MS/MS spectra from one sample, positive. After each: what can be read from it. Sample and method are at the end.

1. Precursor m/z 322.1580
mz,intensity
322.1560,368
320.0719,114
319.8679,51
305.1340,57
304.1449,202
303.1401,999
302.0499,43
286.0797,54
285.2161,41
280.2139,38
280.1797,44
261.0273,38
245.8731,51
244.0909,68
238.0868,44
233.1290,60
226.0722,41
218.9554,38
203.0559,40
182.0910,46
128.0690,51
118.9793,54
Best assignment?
Candidate ion formulas, none certain: C16H24N3O2S+, score 0.31. Retention time: 125 s.

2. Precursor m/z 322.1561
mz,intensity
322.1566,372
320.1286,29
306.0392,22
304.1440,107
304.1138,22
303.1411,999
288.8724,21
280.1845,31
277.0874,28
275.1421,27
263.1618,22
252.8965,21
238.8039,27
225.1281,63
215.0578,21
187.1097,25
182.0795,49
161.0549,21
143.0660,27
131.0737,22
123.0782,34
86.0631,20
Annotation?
Tentative composition C19H20N3O2+. A better scan would help confirm this. Retention time: 126 s.

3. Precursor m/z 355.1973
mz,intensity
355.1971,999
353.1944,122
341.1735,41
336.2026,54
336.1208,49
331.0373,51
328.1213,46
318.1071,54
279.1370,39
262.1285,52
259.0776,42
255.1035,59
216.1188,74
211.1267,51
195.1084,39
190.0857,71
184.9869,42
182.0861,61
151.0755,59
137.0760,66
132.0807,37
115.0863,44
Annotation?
Fragments with one fitting formula: 132.0807 C9H10N+, 115.0863 C5H11N2O+. Retention time: 127 s.

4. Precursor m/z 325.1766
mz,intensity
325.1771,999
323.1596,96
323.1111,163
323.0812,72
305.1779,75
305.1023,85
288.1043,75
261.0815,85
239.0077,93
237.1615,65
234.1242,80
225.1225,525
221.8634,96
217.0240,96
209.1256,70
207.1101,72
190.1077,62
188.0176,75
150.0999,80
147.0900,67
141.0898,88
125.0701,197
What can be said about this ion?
Tentative composition C16H25N2O5+. A better scan would help confirm this. Retention time: 128 s.

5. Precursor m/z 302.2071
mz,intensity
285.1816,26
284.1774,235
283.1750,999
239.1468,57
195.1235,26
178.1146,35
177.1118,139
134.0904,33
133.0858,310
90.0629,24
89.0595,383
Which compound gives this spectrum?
Reads as magnesium adduct ion (MgC16H31O2Na+). Retention time: 134 s.

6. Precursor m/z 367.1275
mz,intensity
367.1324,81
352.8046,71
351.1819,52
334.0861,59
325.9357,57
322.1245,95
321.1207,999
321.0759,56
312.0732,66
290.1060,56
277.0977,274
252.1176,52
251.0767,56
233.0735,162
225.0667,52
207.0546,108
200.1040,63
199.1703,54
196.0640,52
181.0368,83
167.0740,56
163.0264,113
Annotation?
Tentative composition C20H19N2O5+. A better scan would help confirm this. Retention time: 134 s.

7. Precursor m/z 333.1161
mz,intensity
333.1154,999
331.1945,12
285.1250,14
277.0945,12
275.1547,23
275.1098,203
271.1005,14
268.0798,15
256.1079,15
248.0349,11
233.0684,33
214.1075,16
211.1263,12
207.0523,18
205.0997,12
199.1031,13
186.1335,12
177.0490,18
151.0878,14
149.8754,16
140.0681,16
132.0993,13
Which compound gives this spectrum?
Tentative composition C12H22NaO9+. A better scan would help confirm this. Retention time: 135 s.
Peaks: 333.1154 C12H22NaO9+ precursor; 275.1098 C10H20NaO7+ (C2H2O2 lost); 271.1005 C9H19O9+ (C3H3Na lost)

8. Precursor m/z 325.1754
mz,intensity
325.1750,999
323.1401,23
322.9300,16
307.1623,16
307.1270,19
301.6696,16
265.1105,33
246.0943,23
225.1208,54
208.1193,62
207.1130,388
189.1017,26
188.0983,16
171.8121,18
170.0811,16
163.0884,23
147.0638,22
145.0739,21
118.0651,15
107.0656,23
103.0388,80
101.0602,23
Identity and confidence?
Tentative composition C16H25N2O5+. Retention time: 136 s.
Peaks: 325.1750 C16H25N2O5+ precursor; 207.1130 C11H15N2O2+ (C5H10O3 lost); 189.1017 C11H13N2O+ (C5H12O4 lost); 170.0811 C8H12NO3+ (C8H13NO2 lost); 103.0388 C4H7O3+; 101.0602 C5H9O2+

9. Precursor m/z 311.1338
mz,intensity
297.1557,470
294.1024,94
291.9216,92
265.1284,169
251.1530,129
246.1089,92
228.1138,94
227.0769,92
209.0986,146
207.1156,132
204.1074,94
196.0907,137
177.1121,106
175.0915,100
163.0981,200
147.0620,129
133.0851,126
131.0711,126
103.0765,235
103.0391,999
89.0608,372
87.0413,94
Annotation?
Tentative composition C12H23O9+. Retention time: 136 s.

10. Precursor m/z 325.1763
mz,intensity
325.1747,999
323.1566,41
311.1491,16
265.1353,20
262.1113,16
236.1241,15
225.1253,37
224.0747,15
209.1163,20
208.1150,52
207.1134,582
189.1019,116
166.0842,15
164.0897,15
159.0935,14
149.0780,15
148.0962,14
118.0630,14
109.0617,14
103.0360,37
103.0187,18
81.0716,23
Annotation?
C16H25N2O5+; most likely C16H24N2O5 as [M+H]+. No structure assigned. A better scan would help confirm this. Retention time: 137 s.
Peaks: 325.1747 C16H25N2O5+ precursor; 207.1134 C11H15N2O2+ (C5H10O3 lost); 189.1019 C11H13N2O+ (C5H12O4 lost)

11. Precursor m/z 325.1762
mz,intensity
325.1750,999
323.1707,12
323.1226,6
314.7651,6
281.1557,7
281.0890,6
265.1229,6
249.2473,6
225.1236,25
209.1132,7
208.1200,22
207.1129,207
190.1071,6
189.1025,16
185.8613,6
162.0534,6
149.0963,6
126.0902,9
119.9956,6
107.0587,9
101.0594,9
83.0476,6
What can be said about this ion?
C16H25N2O5+; most likely C16H24N2O5 as [M+H]+. No structure assigned. A better scan would help confirm this. Retention time: 138 s.
Peaks: 325.1750 C16H25N2O5+ precursor; 225.1236 C11H17N2O3+ (C5H8O2 lost); 208.1200 C11H16N2O2+•; 207.1129 C11H15N2O2+ (C5H10O3 lost); 189.1025 C11H13N2O+ (C5H12O4 lost); 126.0902 C7H12NO+ (C9H13NO4 lost); 101.0594 C5H9O2+

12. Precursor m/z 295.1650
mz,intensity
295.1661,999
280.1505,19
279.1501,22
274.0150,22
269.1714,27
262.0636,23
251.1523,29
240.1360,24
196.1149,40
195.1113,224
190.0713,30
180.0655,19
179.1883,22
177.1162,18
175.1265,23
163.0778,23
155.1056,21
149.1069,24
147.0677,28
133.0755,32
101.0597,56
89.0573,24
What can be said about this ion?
C15H23N2O4+; most likely C15H22N2O4 as [M+H]+. No structure assigned. A better scan would help confirm this. Retention time: 138 s.
Peaks: 295.1661 C15H23N2O4+ precursor; 251.1523 C14H21NO3+•; 240.1360 C13H20O4+•; 195.1113 C10H15N2O2+ (C5H8O2 lost); 180.0655 C9H10NO3+ (C6H13NO lost); 155.1056 C9H15O2+ (C6H8N2O2 lost); 149.1069 C9H13N2+ (C6H10O4 lost); 147.0677 C9H9NO+•; 133.0755 C8H9N2+ (C7H14O4 lost); 101.0597 C5H9O2+ (C10H14N2O2 lost)

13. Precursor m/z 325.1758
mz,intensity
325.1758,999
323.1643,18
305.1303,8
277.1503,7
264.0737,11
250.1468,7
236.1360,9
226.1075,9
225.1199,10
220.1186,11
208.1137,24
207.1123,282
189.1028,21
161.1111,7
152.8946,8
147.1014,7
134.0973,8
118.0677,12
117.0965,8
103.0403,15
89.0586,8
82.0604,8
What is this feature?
Tentative composition C16H25N2O5+. Retention time: 139 s.
Peaks: 325.1758 C16H25N2O5+ precursor; 207.1123 C11H15N2O2+ (C5H10O3 lost); 189.1028 C11H13N2O+ (C5H12O4 lost)

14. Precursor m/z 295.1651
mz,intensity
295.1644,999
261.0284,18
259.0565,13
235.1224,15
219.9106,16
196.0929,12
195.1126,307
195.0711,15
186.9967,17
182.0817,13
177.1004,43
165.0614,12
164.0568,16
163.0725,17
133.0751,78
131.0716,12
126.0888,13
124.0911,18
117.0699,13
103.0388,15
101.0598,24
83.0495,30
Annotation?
C15H23N2O4+; most likely C15H22N2O4 as [M+H]+. No structure assigned. Retention time: 140 s.
Peaks: 295.1644 C15H23N2O4+ precursor; 195.1126 C10H15N2O2+ (C5H8O2 lost); 182.0817 C9H12NO3+ (C6H11NO lost); 133.0751 C8H9N2+ (C7H14O4 lost); 117.0699 C9H9+ (C6H14N2O4 lost); 103.0388 C4H7O3+ (C11H16N2O lost); 101.0598 C5H9O2+ (C10H14N2O2 lost); 83.0495 C5H7O+

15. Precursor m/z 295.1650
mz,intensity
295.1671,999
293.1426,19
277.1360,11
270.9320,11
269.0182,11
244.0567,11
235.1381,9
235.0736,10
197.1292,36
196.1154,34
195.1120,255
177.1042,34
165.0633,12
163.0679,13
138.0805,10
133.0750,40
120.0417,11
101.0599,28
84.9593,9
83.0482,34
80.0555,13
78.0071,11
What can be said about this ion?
Fragments with one fitting formula: 133.0750 C8H9N2+, 101.0599 C5H9O2+. Candidate ion formulas, none certain: C15H23N2O4+, score 0.28. Retention time: 140 s.

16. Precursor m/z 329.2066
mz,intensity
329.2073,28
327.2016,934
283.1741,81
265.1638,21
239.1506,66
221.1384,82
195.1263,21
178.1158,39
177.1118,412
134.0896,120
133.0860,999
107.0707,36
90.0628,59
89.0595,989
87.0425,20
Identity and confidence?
Fragments with one fitting formula: 133.0860 C6H13O3+, 89.0595 C4H9O2+. Often a marker: 133.0860 (polyethylene glycol unit), 89.0595 (polyethylene glycol unit); isomers are possible. Retention time: 144 s.

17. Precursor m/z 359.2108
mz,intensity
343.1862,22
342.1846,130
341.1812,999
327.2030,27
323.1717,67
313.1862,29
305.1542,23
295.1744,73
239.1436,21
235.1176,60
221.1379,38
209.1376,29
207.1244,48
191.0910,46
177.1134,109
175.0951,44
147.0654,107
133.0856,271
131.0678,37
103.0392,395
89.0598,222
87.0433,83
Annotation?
Reads as magnesium adduct ion (MgC17H35O4S+). Retention time: 145 s.

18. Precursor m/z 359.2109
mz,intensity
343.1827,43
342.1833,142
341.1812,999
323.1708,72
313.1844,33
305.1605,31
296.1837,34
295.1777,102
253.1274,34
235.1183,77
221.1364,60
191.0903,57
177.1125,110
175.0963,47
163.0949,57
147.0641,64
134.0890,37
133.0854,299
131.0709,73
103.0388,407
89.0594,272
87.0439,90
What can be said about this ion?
Reads as magnesium adduct ion (MgC17H35O4S+). Retention time: 146 s.

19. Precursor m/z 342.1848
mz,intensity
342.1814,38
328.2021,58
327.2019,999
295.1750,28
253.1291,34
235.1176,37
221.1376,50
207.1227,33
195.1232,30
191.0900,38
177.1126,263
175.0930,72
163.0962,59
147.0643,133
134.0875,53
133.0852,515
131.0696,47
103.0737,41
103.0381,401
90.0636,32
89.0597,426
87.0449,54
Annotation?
Reads as magnesium adduct ion (MgC18H28N3S+). Retention time: 147 s.

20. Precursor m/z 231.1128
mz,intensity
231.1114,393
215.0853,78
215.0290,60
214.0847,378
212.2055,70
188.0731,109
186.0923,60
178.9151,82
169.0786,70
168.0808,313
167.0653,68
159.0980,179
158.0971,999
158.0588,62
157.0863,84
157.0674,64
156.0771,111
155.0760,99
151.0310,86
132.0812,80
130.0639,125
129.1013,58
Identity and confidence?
Likely Tetrahydroharman-3-carboxylic acid, CC1NC(C(=O)O)Cc2c1[nH]c1ccccc21 (C13H14N2O2, [M+H]+). Class: Harmala alkaloids. A better scan would help confirm this. Retention time: 147 s.
Peaks: 231.1114 C13H15N2O2+ precursor; 214.0847 C13H12NO2+ (NH3 lost); 168.0808 C12H10N+ (CH5NO2 lost); 158.0971 C11H12N+ (C2H3NO2 lost); 158.0588 C10H8NO+ (C3H7NO lost); 132.0812 C9H10N+ (C4H5NO2 lost); 130.0639 C9H8N+ indolylmethyl (quinolinium)
Chance of each structure for C13H14N2O2 [M+H]+: 0.80 Tetrahydroharman-3-carboxylic acid, CC1NC(C(=O)O)Cc2c1[nH]c1ccccc21; 0.20 not listed

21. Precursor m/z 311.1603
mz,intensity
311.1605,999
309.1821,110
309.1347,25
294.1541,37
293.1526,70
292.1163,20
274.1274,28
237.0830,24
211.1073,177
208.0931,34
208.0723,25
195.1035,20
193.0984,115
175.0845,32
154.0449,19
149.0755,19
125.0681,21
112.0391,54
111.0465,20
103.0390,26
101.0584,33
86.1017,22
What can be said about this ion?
Fragments with one fitting formula: 112.0391 C5H6NO2+, 103.0390 C4H7O3+. Retention time: 147 s.

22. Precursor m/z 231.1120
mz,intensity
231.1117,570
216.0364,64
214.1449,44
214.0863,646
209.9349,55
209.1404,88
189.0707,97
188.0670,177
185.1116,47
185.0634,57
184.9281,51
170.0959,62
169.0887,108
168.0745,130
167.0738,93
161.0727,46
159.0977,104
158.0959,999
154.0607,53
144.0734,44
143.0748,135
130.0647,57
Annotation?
Likely Tetrahydroharman-3-carboxylic acid, CC1NC(C(=O)O)Cc2c1[nH]c1ccccc21 (C13H14N2O2, [M+H]+). Class: Harmala alkaloids. A better scan would help confirm this. Retention time: 148 s.
Peaks: 231.1117 C13H15N2O2+ precursor; 214.0863 C13H12NO2+ (NH3 lost); 170.0959 C12H12N+ (CH3NO2 lost); 169.0887 C12H11N+•; 158.0959 C11H12N+ (C2H3NO2 lost); 130.0647 C9H8N+ indolylmethyl (quinolinium)
Chance of each structure for C13H14N2O2 [M+H]+: 0.79 Tetrahydroharman-3-carboxylic acid, CC1NC(C(=O)O)Cc2c1[nH]c1ccccc21; 0.21 not listed

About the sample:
Sample origin: Homo sapiens
MS platform: maXis impact HD
Sample: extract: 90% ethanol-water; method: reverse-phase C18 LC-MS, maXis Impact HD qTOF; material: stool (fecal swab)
Project: American Gut Phase 1 - Metabolomics
Keywords: human, stool, fecal, metabolome
Accession: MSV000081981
